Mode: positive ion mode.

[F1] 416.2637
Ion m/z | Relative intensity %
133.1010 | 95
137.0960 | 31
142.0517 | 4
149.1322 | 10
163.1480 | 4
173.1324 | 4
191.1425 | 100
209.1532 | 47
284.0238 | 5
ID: Assigned ions: 209.1532 C13H21O2+, 191.1425 C13H19O+, 137.0960 C9H13O+, 133.1010 C10H13+. Likely formula C21H34O7 ([M+NH4]+, ion C21H38NO7+). (p = 0.74). Eluted at 4.7 min.

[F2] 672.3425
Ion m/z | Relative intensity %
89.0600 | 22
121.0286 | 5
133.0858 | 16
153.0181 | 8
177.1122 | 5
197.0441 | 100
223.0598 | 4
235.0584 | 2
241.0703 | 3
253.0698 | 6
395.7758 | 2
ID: By mass alone: 133.0858 C6H13O3+, 89.0600 C4H9O2+. Commonly read as 133.0858 (polyethylene glycol unit), 89.0600 (polyethylene glycol unit), though other structures fit. No confident formula. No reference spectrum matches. Eluted at 4.7 min.

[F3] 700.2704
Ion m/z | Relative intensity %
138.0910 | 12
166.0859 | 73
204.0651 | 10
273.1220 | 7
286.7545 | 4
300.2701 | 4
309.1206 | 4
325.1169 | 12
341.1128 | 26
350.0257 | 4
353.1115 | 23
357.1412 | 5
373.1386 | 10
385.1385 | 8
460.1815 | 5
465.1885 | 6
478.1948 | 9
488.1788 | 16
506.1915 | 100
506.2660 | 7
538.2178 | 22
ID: Mass differences fit C6H10O5 to 538.2178. Assigned ions: 506.1915 C27H28N3O7+, 341.1128 C18H17N2O5+, 166.0859 C9H12NO2+. Tentative composition C34H42N3O13+. (p = 0.73). Eluted at 4.7 min.

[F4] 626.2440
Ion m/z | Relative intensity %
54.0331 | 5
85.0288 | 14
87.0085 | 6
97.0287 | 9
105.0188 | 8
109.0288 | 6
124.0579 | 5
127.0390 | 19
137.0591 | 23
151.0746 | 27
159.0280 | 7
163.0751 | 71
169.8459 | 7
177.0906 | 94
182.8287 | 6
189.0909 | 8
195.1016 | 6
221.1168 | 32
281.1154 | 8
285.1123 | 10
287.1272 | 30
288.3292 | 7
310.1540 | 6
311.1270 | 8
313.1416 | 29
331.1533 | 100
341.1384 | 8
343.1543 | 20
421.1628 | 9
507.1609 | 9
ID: Fragment formulas: 331.1533 C19H23O5+, 221.1168 C13H17O3+, 177.0906 C11H13O2+, 163.0751 C10H11O2+. Likely formula C29H36O14 ([M+NH4]+, ion C29H40NO14+). (p = 0.87). Eluted at 5.0 min.
Candidates for C29H36O14 [M+NH4]+, with the chance of each: COc1cc(C2Oc3c(OC)cc(CCCO)cc3C2COC2OC(COC(=O)CC(=O)O)C(O)C(O)C2O)ccc1O (in silico): 19%; not listed: 81%

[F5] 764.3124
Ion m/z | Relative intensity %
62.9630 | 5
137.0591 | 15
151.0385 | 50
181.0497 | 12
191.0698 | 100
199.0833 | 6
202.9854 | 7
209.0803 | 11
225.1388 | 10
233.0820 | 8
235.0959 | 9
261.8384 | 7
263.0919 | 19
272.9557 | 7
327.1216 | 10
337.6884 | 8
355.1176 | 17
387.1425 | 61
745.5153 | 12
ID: Assigned ions: 387.1425 C21H23O7+, 355.1176 C20H19O6+, 263.0919 C14H15O5+, 191.0698 C11H11O3+, 151.0385 C8H7O3+, 137.0591 C8H9O2+. Tentatively COc1cc(C2OC(c3cc(OC)c(OC(CO)C(O)c4ccc(OC5OC(CO)C(O)C(O)C5O)c(OC)c4)c(OC)c3)C3COCC23)ccc1O or a related isomer (C37H46O16, [M+NH4]+). (p = 0.52). Eluted at 5.0 min.

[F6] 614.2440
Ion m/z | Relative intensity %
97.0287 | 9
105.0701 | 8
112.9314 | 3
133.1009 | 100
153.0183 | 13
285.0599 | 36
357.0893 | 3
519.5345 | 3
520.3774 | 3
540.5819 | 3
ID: Tentative composition C28H40NO14+. (p = 0.81). Eluted at 5.0 min.

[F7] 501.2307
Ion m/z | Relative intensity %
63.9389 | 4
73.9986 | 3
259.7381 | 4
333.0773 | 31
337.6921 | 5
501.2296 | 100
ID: Composition C22H38NaO11+; not identified further. This scan alone may not settle the call. Eluted at 5.0 min.

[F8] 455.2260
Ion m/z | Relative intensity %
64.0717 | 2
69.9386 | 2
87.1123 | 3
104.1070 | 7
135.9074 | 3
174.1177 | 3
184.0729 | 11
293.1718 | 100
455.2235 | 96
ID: Tentative composition C21H36NaO9+. This scan alone may not settle the call. (p = 0.77). Eluted at 5.1 min.

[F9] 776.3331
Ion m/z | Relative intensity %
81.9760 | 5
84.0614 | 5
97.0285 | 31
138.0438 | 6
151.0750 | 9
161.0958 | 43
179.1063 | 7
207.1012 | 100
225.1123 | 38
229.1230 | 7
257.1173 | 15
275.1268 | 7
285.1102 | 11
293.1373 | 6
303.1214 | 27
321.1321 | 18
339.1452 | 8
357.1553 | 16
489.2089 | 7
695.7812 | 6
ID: Tentative composition C35H54NO18+. (p = 0.74). Eluted at 5.1 min.

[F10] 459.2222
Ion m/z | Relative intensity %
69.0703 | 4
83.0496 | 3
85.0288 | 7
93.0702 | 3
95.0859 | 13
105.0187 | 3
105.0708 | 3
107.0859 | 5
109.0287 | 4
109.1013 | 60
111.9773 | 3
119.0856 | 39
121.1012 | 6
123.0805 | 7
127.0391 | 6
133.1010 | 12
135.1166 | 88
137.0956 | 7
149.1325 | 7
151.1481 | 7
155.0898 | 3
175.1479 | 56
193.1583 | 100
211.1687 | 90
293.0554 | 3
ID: Mass differences fit C12H20O10 to 135.1166. Peaks explained: 211.1687 C13H23O2+, 193.1583 C13H21O+, 135.1166 C10H15+. Tentatively CC1=CC(=O)CC(C)(C)C1CCC(C)OC1OC(COC(=O)CC(=O)O)C(O)C(O)C1O or a related isomer (C22H34O10, [M+H]+). (p = 0.70). Eluted at 5.1 min.
Candidates for C22H34O10 [M+H]+, with the chance of each: CC1=CC(=O)CC(C)(C)C1CCC(C)OC1OC(COC(=O)CC(=O)O)C(O)C(O)C1O: 70%; not listed: 30%

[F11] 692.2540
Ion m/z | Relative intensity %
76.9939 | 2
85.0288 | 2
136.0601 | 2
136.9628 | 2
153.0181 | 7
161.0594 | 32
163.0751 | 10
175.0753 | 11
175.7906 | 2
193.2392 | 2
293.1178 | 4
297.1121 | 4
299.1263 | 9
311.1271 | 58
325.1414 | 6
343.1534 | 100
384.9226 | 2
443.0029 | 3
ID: Fragment formulas: 343.1534 C20H23O5+, 311.1271 C19H19O4+, 161.0594 C10H9O2+. Tentative composition C33H42NO15+. (p = 0.51). Eluted at 5.1 min.

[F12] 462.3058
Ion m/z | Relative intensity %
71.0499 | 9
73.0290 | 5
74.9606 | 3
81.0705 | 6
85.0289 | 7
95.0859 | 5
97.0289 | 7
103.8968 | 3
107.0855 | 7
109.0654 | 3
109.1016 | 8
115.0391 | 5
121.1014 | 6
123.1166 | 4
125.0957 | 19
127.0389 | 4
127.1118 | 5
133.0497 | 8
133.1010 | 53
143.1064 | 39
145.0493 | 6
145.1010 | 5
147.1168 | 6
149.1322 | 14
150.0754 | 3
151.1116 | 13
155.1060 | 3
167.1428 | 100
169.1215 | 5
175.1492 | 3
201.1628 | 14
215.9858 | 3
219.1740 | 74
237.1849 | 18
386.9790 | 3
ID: Fragment formulas: 219.1740 C15H23O+, 167.1428 C11H19O+, 133.1010 C10H13+. Likely formula C23H40O8 ([M+NH4]+, ion C23H44NO8+). (p = 0.80). Eluted at 5.2 min.

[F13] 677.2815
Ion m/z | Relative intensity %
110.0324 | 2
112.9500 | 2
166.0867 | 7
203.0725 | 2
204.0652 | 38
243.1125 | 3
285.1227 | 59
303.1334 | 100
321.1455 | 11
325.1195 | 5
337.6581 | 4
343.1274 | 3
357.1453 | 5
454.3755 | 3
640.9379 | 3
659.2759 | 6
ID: Likely formula C35H40N4O10 ([M+H]+, ion C35H41N4O10+). This scan alone may not settle the call. (p = 0.81). Eluted at 5.2 min.

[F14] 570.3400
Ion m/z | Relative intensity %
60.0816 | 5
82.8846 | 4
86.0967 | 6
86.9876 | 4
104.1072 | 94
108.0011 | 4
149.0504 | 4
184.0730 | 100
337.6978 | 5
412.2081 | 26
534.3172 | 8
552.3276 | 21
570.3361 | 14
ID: Peaks explained: 412.2081 C17H35NO8P+, 184.0730 C5H15NO4P+, 104.1072 C5H14NO+. Tentatively the lipid LPC 18:1;O3 (C26H52NO10P, [M+H]+). (p = 0.94). Eluted at 5.2 min.

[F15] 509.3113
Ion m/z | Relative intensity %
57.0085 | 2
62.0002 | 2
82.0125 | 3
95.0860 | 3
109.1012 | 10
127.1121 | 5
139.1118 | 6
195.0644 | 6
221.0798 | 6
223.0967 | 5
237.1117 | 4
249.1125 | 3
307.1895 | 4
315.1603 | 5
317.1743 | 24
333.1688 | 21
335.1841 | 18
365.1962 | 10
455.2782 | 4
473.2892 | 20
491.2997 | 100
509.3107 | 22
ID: By mass alone: 139.1118 C9H15O+, 109.1012 C8H13+. No confident formula. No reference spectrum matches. Eluted at 5.3 min.

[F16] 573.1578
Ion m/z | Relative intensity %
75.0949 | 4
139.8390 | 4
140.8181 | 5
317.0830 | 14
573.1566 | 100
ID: Tentative composition C26H30NaO13+. Eluted at 5.4 min.

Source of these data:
Species: Mangifera indica
MS platform: Orbitrap Fusion
Study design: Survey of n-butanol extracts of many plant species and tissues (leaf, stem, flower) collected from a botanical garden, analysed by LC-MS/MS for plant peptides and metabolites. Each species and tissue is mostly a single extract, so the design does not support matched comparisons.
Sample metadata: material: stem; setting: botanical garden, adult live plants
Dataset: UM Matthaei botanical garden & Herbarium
